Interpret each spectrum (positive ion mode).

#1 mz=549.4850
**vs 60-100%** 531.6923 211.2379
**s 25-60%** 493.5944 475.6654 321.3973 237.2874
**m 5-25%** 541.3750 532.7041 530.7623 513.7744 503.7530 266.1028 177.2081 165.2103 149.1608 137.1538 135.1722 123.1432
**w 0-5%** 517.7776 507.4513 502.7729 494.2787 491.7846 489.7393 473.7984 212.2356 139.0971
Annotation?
The ion is C35H65O4+. A better scan would help confirm this. Eluted at 53.6 min.

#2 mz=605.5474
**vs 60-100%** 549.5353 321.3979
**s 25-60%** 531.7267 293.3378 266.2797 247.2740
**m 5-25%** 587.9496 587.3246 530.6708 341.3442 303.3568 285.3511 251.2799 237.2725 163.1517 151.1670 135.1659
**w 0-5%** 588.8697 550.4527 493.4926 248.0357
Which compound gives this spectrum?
The ion is C39H73O4+. A better scan would help confirm this. Eluted at 53.6 min.

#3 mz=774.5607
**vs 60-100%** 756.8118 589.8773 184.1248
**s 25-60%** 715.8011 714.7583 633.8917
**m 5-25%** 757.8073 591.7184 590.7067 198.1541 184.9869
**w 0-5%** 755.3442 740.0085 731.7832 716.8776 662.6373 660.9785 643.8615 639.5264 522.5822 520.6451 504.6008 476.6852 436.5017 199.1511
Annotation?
Likely the lipid PS 36:0 (C42H82NO10P, [M+H-H2O]+). Much of the strong signal is not assigned to this ion. Eluted at 53.6 min.

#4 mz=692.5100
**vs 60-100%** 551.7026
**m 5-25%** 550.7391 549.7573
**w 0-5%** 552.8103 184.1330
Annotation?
Ion formula probably C40H70NO8+. A better scan would help confirm this. Much of the strong signal is not assigned to this ion. Eluted at 53.7 min.

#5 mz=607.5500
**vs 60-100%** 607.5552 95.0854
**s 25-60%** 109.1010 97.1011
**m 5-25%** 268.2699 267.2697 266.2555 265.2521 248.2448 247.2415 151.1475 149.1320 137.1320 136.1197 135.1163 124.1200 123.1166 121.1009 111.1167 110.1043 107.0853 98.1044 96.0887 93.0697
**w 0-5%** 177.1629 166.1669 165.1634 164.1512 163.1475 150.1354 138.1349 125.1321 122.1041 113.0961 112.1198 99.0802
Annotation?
Low-mass fragments fit 165.1634 C12H21+, 163.1475 C12H19+, 151.1475 C11H19+, 149.1320 C11H17+, 137.1320 C10H17+, 135.1163 C10H15+, 125.1321 C9H17+, 123.1166 C9H15+, 121.1009 C9H13+, 113.0961 C7H13O+, 111.1167 C8H15+, 109.1010 C8H13+, 107.0853 C8H11+, 97.1011 C7H13+, 95.0854 C7H11+, 93.0697 C7H9+. No formula scored well. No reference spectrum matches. Eluted at 53.7 min.

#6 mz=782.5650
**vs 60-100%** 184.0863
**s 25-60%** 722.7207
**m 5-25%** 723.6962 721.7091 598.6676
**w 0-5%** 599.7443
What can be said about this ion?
Ion formula probably C44H81NO8P+. Eluted at 53.8 min.

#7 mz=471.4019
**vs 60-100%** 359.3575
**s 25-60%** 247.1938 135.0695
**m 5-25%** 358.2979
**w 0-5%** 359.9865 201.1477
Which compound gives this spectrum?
Ion formula probably C28H55O5+. A better scan would help confirm this. Much of the strong signal is not assigned to this ion. Eluted at 54.1 min.

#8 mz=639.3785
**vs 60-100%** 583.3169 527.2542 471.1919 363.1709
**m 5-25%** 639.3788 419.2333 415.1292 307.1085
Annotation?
Neutral losses: C4H8 to 583.3169. Formula candidates: C38H56O6P+ (100% of fragment height). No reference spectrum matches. Eluted at 54.7 min.

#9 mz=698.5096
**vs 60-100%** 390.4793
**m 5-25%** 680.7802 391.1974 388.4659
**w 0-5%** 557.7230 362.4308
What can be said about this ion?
Ion formula probably C39H73NO7P+. Eluted at 54.7 min.

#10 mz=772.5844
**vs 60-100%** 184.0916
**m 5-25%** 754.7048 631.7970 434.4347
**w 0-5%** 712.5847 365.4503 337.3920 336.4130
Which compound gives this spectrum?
The ion is C43H83NO8P+. A better scan would help confirm this. Much of the strong signal is not assigned to this ion. Eluted at 54.9 min.

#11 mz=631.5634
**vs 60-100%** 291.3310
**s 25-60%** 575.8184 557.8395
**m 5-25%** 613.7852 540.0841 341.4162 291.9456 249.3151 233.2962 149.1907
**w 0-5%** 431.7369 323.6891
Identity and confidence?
The ion is C41H75O4+. A better scan would help confirm this. Eluted at 54.9 min.

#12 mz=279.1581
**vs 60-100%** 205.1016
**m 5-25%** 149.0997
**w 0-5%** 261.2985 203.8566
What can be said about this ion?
Ion formula probably C16H23O4+. Eluted at 55.0 min.

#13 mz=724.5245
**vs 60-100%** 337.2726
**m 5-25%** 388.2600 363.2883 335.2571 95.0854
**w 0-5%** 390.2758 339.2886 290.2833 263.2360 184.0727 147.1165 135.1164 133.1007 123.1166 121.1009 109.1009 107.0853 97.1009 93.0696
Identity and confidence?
Tentatively the lipid PE O-36:5 (C41H74NO7P, [M+H]+). Eluted at 55.0 min.
Fragment ions: 388.2600 C20H39NO4P+ | 363.2883 C23H39O3+ | 337.2726 C21H37O3+ | 335.2571 C21H35O3+ | 290.2833 C20H36N+ | 109.1009 C8H13+ | 95.0854 C7H11+

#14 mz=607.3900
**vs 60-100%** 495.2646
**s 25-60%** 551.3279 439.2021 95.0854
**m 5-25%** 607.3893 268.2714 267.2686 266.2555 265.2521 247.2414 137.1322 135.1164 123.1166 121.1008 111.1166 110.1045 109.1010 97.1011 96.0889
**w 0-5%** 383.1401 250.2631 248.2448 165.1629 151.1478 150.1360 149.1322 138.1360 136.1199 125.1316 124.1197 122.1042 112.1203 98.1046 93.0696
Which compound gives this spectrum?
Ion C38H56O4P+, likely [M+H]+ of C38H55O4P; structure open. Eluted at 55.0 min.
Candidates for C38H55O4P [M+H]+, with the chance of each: 15% CC(C)(C)c1ccc(OP(=O)(Oc2ccc(C(C)(C)C)cc2C(C)(C)C)Oc2ccc(C(C)(C)C)cc2C(C)(C)C)cc1 (in silico) | 6% (2-tert-butylphenyl) bis(2,4-ditert-butylphenyl) phosphate, CC(C)(C)c1ccc(OP(=O)(Oc2ccccc2C(C)(C)C)Oc2ccc(C(C)(C)C)cc2C(C)(C)C)c(C(C)(C)C)c1 | 79% not listed
Fragment ions: 607.3893 precursor | 551.3279 C34H48O4P+ (loss of C4H8) | 495.2646 C30H40O4P+ | 439.2021 C26H32O4P+ | 267.2686 C18H35O+ | 265.2521 C18H33O+ | 247.2414 C18H31+ | 149.1322 C11H17+ | 137.1322 C10H17+ | 135.1164 C10H15+ | 123.1166 C9H15+ | 121.1008 C9H13+ | 111.1166 C8H15+ | 109.1010 C8H13+ | 97.1011 C7H13+ | 95.0854 C7H11+

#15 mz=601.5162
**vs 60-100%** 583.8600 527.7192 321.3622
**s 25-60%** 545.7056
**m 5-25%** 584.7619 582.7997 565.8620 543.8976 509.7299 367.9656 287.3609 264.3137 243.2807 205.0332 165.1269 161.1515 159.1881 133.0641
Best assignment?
Ion formula probably C39H69O4+. A better scan would help confirm this. Eluted at 55.1 min.

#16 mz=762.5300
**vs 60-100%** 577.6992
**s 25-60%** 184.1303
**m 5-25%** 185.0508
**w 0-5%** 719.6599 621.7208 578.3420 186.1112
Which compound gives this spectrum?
Ion formula probably C40H77NO10P+. A better scan would help confirm this. Much of the strong signal is not assigned to this ion. Eluted at 55.1 min.

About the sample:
Species: Homo sapiens
Instrument: LTQ Orbitrap Velos
Study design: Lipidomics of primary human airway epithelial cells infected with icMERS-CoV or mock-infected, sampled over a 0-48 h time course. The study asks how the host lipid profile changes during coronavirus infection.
Material: primary human airway epithelial cells
Method: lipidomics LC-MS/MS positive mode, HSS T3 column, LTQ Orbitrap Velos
Time: 12 h
Treatment: icMERS-CoV infection
Dataset: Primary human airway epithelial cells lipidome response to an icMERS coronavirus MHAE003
